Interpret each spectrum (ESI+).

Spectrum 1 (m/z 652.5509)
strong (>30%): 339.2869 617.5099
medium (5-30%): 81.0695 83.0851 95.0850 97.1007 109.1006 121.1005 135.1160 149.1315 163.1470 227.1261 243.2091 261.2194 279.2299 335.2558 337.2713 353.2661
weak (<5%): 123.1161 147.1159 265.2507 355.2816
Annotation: Tentative composition C39H74NO6+. Observed at 10.8 min. Energy setting: 27.
Fragment ions: 81.0695: C6H9+ | 83.0851: C6H11+ | 95.0850: C7H11+ | 97.1007: C7H13+ | 109.1006: C8H13+ | 121.1005: C9H13+ | 123.1161: C9H15+ | 135.1160: C10H15+ | 147.1159: C11H15+ | 149.1315: C11H17+ | 163.1470: C12H19+ | 227.1261: C12H19O4+ | 243.2091: C18H27+ | 261.2194: C18H29O+ | 265.2507: C18H33O+ | 279.2299: C18H31O2+ | 335.2558: C21H35O3+ | 337.2713: C21H37O3+ | 339.2869: C21H39O3+ | 353.2661: C21H37O4+ | 355.2816: C21H39O4+ | 617.5099: C39H69O5+ (loss of H2O + NH3)

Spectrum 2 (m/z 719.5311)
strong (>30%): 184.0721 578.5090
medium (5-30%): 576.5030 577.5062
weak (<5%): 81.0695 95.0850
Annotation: Tentative composition C38H76N2O8P+. Another ion of the same compound would help confirm this. Observed at 10.9 min. Energy setting: 27.
Fragment ions: 81.0695: C6H9+ | 95.0850: C7H11+ | 184.0721: C5H15NO4P+ | 578.5090: C36H68NO4+

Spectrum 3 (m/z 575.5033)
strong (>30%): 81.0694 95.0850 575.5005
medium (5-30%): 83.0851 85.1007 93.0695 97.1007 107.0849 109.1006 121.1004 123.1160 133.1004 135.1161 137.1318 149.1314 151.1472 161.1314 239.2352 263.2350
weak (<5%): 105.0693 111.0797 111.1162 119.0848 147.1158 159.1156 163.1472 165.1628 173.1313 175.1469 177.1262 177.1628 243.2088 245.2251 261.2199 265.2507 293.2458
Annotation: C37H67O4+; most likely C37H68O5 as [M+H-H2O]+. No structure assigned. Class: Glycerolipids. This scan alone may not settle the call. Observed at 10.9 min. Energy setting: 27.
Fragment ions: 81.0694: C6H9+ | 83.0851: C6H11+ | 85.1007: C6H13+ | 93.0695: C7H9+ | 95.0850: C7H11+ | 97.1007: C7H13+ | 105.0693: C8H9+ | 107.0849: C8H11+ | 109.1006: C8H13+ | 111.0797: C7H11O+ | 111.1162: C8H15+ | 119.0848: C9H11+ | 121.1004: C9H13+ | 123.1160: C9H15+ | 133.1004: C10H13+ | 135.1161: C10H15+ | 137.1318: C10H17+ | 147.1158: C11H15+ | 149.1314: C11H17+ | 151.1472: C11H19+ | 159.1156: C12H15+ | 161.1314: C12H17+ | 163.1472: C12H19+ | 165.1628: C12H21+ | 173.1313: C13H17+ | 175.1469: C13H19+ | 177.1262: C12H17O+ | 177.1628: C13H21+ | 239.2352: C16H31O+ | 243.2088: C18H27+ | 245.2251: C18H29+ | 261.2199: C18H29O+ | 263.2350: C18H31O+ | 265.2507: C18H33O+ | 293.2458: C19H33O2+ | 575.5005: C37H67O4+ precursor

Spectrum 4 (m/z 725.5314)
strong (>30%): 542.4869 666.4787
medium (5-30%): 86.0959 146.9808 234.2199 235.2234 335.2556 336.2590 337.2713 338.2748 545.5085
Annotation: Ion formula C41H75NO7P+; adduct and structure open. What was isolated is the M+1 isotope of that ion. Observed at 10.9 min. Energy setting: 27.

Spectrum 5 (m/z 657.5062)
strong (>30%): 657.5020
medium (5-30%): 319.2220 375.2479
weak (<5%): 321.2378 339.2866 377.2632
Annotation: Tentative composition C39H70NaO6+. Observed at 10.8 min. Energy setting: 27.
Fragment ions: 319.2220: C18H32NaO3+ | 321.2378: C18H34NaO3+ | 375.2479: C21H36NaO4+ | 377.2632: C21H38NaO4+ | 657.5020: C39H70NaO6+ precursor

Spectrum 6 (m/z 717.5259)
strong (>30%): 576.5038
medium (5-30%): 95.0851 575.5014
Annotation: Ion formula C39H75NO8P+; adduct and structure open. What was isolated is the M+1 isotope of that ion. Observed at 10.9 min. Energy setting: 27.

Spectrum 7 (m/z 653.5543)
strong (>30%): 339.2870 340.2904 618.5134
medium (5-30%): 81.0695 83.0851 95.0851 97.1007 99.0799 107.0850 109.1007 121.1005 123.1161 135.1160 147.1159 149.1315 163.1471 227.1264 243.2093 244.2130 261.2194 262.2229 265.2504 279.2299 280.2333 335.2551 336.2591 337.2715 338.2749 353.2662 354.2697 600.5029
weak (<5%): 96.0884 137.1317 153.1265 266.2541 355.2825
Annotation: Ion formula C39H74NO6+; adduct and structure open. Class: Glycerolipids. What was isolated is the M+1 isotope of that ion. Observed at 10.8 min. Energy setting: 27.

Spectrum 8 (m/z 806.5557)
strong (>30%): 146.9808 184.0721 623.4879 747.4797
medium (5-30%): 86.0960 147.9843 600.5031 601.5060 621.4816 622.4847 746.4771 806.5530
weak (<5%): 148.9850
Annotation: Neutral losses: C3H9N to 747.4797. Small ions: 86.0960 C5H12N+. Observed at 10.8 min. Energy setting: 27.

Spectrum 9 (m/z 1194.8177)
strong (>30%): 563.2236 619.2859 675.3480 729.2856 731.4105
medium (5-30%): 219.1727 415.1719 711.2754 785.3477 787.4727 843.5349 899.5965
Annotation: Tentative composition C73H112NO12+. Observed at 10.9 min. Energy setting: 27.
Fragment ions: 219.1727: C15H23O+ | 415.1719: C23H27O7+ | 675.3480: C40H51O9+ | 729.2856: C41H45O12+ | 731.4105: C44H59O9+ | 785.3477: C45H53O12+ | 787.4727: C48H67O9+ | 843.5349: C52H75O9+ | 899.5965: C56H83O9+

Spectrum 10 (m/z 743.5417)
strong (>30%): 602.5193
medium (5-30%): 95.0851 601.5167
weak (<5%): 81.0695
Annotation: Ion formula C41H77NO8P+; adduct and structure open. What was isolated is the M+1 isotope of that ion. Observed at 10.9 min. Energy setting: 27.

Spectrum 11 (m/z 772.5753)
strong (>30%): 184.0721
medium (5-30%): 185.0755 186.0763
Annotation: Ion formula C43H81NO8P+; adduct and structure open. Class: Glycerophospholipids. What was isolated is the M+2 isotope of that ion. Observed at 10.8 min. Energy setting: 27.

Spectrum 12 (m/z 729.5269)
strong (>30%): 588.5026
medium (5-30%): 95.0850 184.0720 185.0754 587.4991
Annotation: Tentative composition C42H74NaO8+. Another ion of the same compound would help confirm this. Observed at 10.8 min. Energy setting: 27.
Fragment ions: 95.0850: C7H11+ | 184.0720: C9H12O4+•

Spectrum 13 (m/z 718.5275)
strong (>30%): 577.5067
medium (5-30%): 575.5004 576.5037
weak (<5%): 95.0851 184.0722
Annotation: Tentative composition C39H75NO8P+. Class: Glycerophospholipids. What was isolated is the M+2 isotope of that ion. Observed at 10.9 min. Energy setting: 27.

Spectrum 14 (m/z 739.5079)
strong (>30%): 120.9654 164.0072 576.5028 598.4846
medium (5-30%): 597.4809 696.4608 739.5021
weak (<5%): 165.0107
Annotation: Likely the lipid PE 34:2 (C39H74NO8P, [M+Na]+). What was isolated is the M+1 isotope of that ion. Observed at 10.9 min. Energy setting: 27.

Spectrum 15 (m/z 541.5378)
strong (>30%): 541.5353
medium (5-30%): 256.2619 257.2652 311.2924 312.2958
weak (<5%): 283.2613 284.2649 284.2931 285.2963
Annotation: Tentative composition C34H70NO3+. What was isolated is the M+1 isotope of that ion. Observed at 10.8 min. Energy setting: 27.

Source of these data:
Source: Helicoverpa armigera
Instrument: Thermo Fusion Tribrid Orbitrap
Material: whole larvae
Medium: artificial diet
Treatment: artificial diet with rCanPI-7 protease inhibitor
Time: late response (48 h)
Method: positive mode
Sample: sample source: Late
Dataset: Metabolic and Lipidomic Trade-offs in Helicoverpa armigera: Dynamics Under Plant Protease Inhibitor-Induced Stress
